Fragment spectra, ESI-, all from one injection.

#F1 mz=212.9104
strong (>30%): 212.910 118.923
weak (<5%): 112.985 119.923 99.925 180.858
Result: Reads as inorganic or metal-containing ion. Confidence 0.80. Eluted at 4.1 min. CE 21.5.

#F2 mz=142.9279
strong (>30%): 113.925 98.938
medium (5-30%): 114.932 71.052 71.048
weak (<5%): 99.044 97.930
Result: Reads as inorganic or metal-containing ion. Confidence 0.80. Eluted at 4.1 min. CE 21.5.

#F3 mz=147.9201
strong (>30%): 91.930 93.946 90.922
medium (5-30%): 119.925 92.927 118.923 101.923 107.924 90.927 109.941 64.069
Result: Reads as inorganic or metal-containing ion. Confidence 0.80. Eluted at 4.1 min. CE 21.5.

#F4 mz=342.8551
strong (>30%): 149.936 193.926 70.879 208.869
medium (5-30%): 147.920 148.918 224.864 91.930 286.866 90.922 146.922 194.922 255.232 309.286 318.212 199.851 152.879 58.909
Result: Reads as inorganic or metal-containing ion. Confidence 0.80. Eluted at 4.1 min. CE 21.5.

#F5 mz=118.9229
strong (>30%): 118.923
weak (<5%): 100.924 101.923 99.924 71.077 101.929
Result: Reads as inorganic or metal-containing ion. Confidence 0.80. Eluted at 4.1 min. CE 21.5.

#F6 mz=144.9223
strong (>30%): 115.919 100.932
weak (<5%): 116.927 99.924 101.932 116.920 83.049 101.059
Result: Reads as inorganic or metal-containing ion. Confidence 0.80. Eluted at 4.1 min. CE 21.5.

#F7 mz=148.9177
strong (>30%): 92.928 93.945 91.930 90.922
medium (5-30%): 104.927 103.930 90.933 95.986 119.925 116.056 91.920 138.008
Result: Reads as inorganic or metal-containing ion. Confidence 0.80. Eluted at 4.0 min. CE 21.5.

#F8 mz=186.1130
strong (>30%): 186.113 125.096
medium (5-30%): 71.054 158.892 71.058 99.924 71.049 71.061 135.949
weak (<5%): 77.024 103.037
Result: Composition C9H16NO3-; not identified further. A better scan would help confirm this. Eluted at 4.1 min. CE 21.5.

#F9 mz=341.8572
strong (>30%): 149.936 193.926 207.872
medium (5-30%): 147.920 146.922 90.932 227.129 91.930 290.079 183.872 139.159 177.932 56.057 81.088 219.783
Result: Reads as inorganic or metal-containing ion. Confidence 0.80. Eluted at 4.1 min. CE 21.5.

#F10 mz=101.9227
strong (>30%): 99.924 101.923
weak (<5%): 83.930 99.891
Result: Reads as inorganic or metal-containing ion. A better scan would help confirm this. Confidence 0.78. The spectrum may be mixed. Eluted at 4.1 min. CE 21.5.

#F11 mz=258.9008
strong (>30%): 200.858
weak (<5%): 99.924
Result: Reads as inorganic or metal-containing ion. A better scan would help confirm this. Confidence 0.78. Eluted at 4.1 min. CE 21.5.

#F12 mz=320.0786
strong (>30%): 222.005 [C10H8NOS2- loss of C6H10O] 320.079 [C16H18NO2S2- precursor] 278.068 [C14H16NOS2- loss of C2H2O] 179.994 [C8H6NS2- loss of C8H12O2] 69.963
medium (5-30%): 275.786 69.968 134.007 [C7H4NS- loss of C9H14O2S] 244.815 276.785 168.204
Result: Best ion formula, uncertain: C16H18NO2S2-. Confidence 0.60. Eluted at 4.1 min. CE 21.5.

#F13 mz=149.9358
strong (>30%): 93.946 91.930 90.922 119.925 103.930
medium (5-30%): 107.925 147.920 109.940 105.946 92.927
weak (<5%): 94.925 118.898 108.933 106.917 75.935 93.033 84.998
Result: Reads as inorganic or metal-containing ion. Confidence 0.80. Eluted at 4.1 min. CE 21.5.

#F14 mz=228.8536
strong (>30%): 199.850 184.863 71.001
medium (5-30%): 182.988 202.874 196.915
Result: Reads as inorganic or metal-containing ion. Confidence 0.80. Eluted at 4.1 min. CE 21.5.

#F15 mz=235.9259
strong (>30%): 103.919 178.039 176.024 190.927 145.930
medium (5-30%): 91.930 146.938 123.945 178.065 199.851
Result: Reads as inorganic or metal-containing ion. Confidence 0.80. Eluted at 4.0 min. CE 21.5.

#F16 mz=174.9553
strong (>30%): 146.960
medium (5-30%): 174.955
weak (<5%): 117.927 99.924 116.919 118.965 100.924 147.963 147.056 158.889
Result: Reads as inorganic or metal-containing ion. Confidence 0.80. Eluted at 4.1 min. CE 21.5.

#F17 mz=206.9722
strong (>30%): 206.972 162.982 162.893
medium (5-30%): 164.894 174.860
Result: Reads as inorganic or metal-containing ion. Confidence 0.80. Eluted at 4.1 min. CE 21.5.

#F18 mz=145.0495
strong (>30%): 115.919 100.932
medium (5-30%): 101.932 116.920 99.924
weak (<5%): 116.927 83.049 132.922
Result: Reads as inorganic or metal-containing ion. Confidence 0.80. The spectrum may be mixed. Eluted at 4.1 min. CE 21.5.

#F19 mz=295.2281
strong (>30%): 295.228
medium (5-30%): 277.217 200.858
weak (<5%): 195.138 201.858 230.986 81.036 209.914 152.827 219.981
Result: Probably FA 18:2;O, C18H32O3, as [M-H]-. Eluted at 4.1 min. CE 21.5.

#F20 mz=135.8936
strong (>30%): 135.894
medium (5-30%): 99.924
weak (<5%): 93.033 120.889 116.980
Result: Reads as inorganic or metal-containing ion. Confidence 0.65. Eluted at 4.1 min. CE 21.5.

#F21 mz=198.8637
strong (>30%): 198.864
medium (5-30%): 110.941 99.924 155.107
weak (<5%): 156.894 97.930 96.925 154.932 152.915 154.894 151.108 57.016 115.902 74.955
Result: Reads as inorganic or metal-containing ion. Confidence 0.80. The spectrum may be mixed. Eluted at 4.1 min. CE 21.5.

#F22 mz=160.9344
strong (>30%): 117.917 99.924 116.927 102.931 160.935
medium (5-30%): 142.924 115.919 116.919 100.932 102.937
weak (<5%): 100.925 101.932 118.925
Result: Reads as inorganic or metal-containing ion. Confidence 0.80. The spectrum may be mixed. Eluted at 4.1 min. CE 21.5.

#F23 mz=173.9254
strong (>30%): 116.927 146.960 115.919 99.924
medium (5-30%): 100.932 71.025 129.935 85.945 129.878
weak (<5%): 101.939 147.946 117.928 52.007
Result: Reads as inorganic or metal-containing ion. Confidence 0.80. Eluted at 4.1 min. CE 21.5.

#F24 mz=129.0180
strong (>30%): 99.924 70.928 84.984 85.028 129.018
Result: Reads as inorganic or metal-containing ion. Confidence 0.65. The spectrum may be mixed. Eluted at 4.0 min. CE 21.5.

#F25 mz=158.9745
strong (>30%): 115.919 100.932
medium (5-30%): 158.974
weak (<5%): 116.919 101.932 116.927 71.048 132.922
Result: Reads as inorganic or metal-containing ion. Confidence 0.80. Eluted at 4.1 min. CE 21.5.

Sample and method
Species: Solanum lycopersicum
Instrument: Thermo Q Exactive Plus Orbitrap
Study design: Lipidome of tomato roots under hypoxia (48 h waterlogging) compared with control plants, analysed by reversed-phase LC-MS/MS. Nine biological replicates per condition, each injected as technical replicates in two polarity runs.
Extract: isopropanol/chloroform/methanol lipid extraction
Method: C30 reversed phase, negative mode
Strain: Moneymaker
Treatment: control (no waterlogging)
Material: roots
Dataset: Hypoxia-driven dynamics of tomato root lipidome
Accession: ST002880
